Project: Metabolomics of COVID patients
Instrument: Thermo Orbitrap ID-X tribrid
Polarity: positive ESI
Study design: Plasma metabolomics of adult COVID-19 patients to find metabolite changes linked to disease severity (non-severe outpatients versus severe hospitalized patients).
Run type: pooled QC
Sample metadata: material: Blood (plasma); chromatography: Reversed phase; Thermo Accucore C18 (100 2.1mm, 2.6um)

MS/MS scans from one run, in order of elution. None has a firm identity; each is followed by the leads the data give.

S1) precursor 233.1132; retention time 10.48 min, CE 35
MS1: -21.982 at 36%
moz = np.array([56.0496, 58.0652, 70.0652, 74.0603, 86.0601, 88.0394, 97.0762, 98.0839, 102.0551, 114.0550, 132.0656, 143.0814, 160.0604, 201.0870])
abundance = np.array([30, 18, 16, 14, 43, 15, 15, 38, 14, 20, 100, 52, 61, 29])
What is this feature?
Mass differences fit CH4O to 201.0870. Tentative composition C9H17N2O5+. (p = 0.78)

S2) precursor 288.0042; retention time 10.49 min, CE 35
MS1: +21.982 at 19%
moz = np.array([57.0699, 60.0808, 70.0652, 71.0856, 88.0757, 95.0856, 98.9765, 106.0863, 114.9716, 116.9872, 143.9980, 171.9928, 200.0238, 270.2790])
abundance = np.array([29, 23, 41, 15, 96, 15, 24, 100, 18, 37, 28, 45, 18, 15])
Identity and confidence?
By mass alone: 70.0652 C4H8N+, 60.0808 C3H10N+, 57.0699 C4H9+. No formula scored well. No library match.

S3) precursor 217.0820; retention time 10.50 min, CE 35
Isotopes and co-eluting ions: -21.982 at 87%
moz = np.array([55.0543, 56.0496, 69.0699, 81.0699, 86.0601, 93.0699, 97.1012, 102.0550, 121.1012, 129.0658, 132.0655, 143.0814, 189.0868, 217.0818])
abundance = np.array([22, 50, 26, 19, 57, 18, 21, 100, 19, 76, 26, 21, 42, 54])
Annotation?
Mass differences fit CO to 189.0868, C2H2O3 to 143.0814. Tentative composition C8H13N2O5+. (p = 0.69).
Candidates, with the chance of each: 28% Ethylenediaminetriacetic acid, O=C(O)CNCCN(CC(=O)O)CC(=O)O as [M+H-H2O]+; 5% 2-[4-(carboxymethyl)-3-oxopiperazin-1-yl]acetic acid, O=C(O)CN1CCN(CC(=O)O)C(=O)C1 as [M+H]+; 67% other

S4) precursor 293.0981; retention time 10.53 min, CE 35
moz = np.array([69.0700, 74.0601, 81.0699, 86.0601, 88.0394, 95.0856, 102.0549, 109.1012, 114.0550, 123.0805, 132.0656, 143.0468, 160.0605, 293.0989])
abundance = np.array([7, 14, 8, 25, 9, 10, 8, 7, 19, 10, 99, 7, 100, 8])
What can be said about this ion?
Tentatively EDTA, O=C(O)CN(CCN(CC(=O)O)CC(=O)O)CC(=O)O (C10H16N2O8, [M+H]+). (p = 0.69) The spectrum may be mixed.
Candidates for C10H16N2O8 [M+H]+, with the chance of each: 69% EDTA, O=C(O)CN(CCN(CC(=O)O)CC(=O)O)CC(=O)O; 31% other

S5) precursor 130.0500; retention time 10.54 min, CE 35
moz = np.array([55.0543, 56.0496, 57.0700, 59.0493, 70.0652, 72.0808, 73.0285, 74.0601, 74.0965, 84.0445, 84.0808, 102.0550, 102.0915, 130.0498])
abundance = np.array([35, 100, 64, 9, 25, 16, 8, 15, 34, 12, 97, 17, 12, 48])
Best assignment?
Mass differences fit C2H2O3 to 56.0496. The ion is C5H8NO3+. The spectrum may be mixed.

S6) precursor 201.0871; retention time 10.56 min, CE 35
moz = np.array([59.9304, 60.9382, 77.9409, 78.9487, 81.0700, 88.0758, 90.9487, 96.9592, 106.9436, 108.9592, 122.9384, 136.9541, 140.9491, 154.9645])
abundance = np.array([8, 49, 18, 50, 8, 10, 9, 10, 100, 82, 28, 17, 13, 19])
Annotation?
Reads as inorganic or metal-containing ion. (p = 0.80) The spectrum may be mixed.

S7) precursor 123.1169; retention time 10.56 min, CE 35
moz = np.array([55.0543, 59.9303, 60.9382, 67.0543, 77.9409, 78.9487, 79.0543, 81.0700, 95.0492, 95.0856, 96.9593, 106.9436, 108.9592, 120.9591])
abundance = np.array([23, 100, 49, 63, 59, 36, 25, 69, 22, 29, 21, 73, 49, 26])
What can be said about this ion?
Mass differences fit C3H6 to 81.0700, C4H8 to 67.0543. The ion is C9H15+. The spectrum may be mixed.

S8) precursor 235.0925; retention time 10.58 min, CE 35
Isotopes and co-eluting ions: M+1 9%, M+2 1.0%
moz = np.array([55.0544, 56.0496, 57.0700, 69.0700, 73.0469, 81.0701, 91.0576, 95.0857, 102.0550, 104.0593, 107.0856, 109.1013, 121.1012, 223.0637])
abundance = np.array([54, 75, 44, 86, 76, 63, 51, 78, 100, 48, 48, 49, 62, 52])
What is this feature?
Tentative composition C8H15N2O6+. This scan alone may not settle the call.

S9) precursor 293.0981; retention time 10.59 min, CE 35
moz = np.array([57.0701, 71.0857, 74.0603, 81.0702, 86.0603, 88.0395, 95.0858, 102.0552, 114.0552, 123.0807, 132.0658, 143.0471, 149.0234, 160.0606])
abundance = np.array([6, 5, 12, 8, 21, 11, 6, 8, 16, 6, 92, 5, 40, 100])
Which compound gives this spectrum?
Tentatively EDTA, O=C(O)CN(CCN(CC(=O)O)CC(=O)O)CC(=O)O (C10H16N2O8, [M+H]+). Class: Carboxylic acids and derivatives. (p = 0.69) The spectrum may be mixed.
Candidates for C10H16N2O8 [M+H]+, with the chance of each: 69% EDTA, O=C(O)CN(CCN(CC(=O)O)CC(=O)O)CC(=O)O; 31% other

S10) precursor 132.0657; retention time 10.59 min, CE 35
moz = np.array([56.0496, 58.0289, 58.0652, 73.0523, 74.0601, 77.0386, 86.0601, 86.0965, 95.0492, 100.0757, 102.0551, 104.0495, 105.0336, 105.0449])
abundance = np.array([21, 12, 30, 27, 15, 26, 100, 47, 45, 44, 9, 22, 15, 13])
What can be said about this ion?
Mass differences fit CH2O2 to 86.0601, C2H2O3 to 58.0652. C5H10NO3+; most likely C5H9NO3 as [M+H]+. No structure assigned. The spectrum may be mixed.

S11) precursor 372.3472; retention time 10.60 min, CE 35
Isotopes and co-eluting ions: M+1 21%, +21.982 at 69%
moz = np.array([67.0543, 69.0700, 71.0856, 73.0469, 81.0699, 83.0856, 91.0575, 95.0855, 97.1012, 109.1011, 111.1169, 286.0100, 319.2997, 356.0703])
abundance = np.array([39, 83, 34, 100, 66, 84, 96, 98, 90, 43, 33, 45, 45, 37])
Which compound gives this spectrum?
Tentative composition C22H46NO3+. This spectrum alone may not be enough to confirm it. (p = 0.69)

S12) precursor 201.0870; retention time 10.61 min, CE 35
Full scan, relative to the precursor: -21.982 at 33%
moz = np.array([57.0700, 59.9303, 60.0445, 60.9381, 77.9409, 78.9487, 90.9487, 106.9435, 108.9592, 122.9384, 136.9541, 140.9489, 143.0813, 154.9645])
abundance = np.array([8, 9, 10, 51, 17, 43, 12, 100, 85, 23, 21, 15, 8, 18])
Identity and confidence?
Reads as inorganic or metal-containing ion. (p = 0.80)

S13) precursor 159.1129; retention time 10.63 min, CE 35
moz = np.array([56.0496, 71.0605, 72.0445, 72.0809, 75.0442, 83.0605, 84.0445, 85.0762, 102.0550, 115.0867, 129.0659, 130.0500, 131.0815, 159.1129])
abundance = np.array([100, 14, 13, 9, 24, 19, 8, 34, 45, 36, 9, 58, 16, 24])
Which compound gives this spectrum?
Fragment formulas: 115.0867 C5H11N2O+, 102.0550 C4H8NO2+, 56.0496 C3H6N+. Tentative composition C7H15N2O2+. (p = 0.76) The spectrum may be mixed.

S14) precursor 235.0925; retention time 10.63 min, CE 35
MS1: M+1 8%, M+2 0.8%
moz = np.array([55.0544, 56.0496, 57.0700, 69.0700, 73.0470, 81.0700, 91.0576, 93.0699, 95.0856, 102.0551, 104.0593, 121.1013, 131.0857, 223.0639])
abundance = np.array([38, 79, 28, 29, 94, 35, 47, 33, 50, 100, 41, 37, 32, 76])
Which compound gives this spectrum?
Tentatively Ethylenediaminetriacetic acid, O=C(O)CNCCN(CC(=O)O)CC(=O)O or a related isomer (C8H14N2O6, [M+H]+).

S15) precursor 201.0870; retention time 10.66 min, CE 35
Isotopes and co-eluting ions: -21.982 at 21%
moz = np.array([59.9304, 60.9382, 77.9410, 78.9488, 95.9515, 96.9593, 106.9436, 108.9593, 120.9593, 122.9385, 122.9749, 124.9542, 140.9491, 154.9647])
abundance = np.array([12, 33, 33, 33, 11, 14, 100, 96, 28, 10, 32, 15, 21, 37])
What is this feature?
Reads as inorganic or metal-containing ion. (p = 0.80)

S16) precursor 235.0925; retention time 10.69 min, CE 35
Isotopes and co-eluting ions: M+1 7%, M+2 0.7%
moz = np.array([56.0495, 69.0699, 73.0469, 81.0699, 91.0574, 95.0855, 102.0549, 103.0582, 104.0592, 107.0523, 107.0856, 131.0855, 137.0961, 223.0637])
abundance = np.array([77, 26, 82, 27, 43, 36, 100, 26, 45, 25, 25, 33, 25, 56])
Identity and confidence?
Tentatively Ethylenediaminetriacetic acid, O=C(O)CNCCN(CC(=O)O)CC(=O)O or a related isomer (C8H14N2O6, [M+H]+).

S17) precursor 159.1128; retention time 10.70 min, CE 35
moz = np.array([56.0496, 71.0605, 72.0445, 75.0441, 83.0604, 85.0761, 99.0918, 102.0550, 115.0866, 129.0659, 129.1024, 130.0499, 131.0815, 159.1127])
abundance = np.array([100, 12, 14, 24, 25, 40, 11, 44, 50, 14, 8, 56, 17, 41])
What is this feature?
Main product ions: 115.0866 C5H11N2O+, 56.0496 C3H6N+. Tentative composition C7H15N2O2+. (p = 0.76) The spectrum may be mixed.

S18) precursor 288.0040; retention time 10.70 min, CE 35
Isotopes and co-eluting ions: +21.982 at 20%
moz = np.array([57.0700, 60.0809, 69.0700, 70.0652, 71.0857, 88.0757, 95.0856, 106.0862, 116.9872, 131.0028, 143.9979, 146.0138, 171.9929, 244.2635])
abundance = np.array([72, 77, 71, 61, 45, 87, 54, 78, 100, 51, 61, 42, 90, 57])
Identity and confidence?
By mass alone: 69.0700 C5H9+, 60.0809 C3H10N+, 57.0700 C4H9+. No formula scored well. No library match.

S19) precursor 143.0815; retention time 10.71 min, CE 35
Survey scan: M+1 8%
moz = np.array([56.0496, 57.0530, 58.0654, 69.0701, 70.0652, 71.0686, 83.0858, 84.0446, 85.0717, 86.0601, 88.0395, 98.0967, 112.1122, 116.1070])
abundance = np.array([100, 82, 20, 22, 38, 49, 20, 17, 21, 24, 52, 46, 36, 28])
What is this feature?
The ion is C6H11N2O2+.

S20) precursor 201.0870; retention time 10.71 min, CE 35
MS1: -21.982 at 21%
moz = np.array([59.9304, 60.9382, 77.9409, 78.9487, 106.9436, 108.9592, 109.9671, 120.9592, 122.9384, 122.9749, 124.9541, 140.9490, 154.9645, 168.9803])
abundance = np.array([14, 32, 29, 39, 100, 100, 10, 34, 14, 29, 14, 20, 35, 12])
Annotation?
Reads as inorganic or metal-containing ion. (p = 0.80)

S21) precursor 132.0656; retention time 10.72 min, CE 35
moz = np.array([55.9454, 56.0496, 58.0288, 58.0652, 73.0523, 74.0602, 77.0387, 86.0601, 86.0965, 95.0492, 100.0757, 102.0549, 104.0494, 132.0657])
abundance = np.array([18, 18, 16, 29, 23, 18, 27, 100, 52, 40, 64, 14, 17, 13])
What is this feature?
Mass differences fit CH2O to 102.0549, CH2O2 to 86.0601, C2H2O3 to 58.0652. The ion is C5H10NO3+. Possibly formed in the source.

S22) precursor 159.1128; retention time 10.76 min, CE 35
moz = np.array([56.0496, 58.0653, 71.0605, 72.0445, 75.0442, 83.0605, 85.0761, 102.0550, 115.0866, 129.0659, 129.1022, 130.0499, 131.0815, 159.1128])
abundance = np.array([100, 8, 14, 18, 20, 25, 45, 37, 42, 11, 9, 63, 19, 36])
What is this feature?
Fragments: 85.0761 C4H9N2+, 56.0496 C3H6N+. Tentative composition C7H15N2O2+. (p = 0.76) The spectrum may be mixed.

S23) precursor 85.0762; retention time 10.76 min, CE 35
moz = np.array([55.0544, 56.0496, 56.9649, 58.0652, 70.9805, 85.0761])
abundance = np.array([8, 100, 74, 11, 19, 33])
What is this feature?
By mass alone: 58.0652 C3H8N+, 56.0496 C3H6N+, 55.0544 C4H7+. No formula scored well. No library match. The spectrum may be mixed.

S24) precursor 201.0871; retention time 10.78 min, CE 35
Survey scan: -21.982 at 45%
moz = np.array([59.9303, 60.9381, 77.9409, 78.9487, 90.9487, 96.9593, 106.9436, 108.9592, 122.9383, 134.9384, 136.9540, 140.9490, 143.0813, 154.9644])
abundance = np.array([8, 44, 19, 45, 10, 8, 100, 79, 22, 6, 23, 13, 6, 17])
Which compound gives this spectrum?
Reads as inorganic or metal-containing ion. (p = 0.80)

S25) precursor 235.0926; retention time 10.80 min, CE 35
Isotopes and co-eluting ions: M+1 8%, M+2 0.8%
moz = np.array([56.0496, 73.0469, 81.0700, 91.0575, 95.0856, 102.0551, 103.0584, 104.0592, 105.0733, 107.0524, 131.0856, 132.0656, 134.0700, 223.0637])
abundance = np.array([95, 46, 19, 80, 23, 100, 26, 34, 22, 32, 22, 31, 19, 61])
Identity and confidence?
Tentatively Ethylenediaminetriacetic acid, O=C(O)CNCCN(CC(=O)O)CC(=O)O or a related isomer (C8H14N2O6, [M+H]+).

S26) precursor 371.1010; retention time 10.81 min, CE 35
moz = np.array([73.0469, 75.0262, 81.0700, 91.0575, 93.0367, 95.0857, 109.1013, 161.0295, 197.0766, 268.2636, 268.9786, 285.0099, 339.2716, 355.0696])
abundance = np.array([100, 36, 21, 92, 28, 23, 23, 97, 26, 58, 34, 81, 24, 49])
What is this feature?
By mass alone: 109.1013 C8H13+, 95.0857 C7H11+, 81.0700 C6H9+. No formula scored well. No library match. The spectrum may be mixed.

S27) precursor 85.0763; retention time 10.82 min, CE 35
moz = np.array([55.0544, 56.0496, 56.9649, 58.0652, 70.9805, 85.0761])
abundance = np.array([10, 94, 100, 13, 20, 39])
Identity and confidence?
The ion is C4H9N2+. Possibly formed in the source. The spectrum may be mixed.

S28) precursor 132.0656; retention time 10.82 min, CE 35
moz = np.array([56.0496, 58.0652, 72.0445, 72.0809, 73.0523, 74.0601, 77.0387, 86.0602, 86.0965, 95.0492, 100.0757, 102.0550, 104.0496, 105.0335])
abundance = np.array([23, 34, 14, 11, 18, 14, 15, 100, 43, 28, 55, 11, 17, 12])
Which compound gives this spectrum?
Mass differences fit CH2O2 to 86.0602, C2H2O3 to 58.0652. C5H10NO3+; most likely C5H9NO3 as [M+H]+. No structure assigned. (p = 0.80) The spectrum may be mixed.

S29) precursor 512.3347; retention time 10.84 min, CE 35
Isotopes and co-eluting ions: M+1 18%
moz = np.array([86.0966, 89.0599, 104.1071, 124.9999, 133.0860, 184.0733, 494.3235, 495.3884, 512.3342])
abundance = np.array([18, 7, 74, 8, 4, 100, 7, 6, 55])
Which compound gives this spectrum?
A weak lead: LPC 16:0;O, C24H50NO8P, [M+H]+. (p = 0.97)
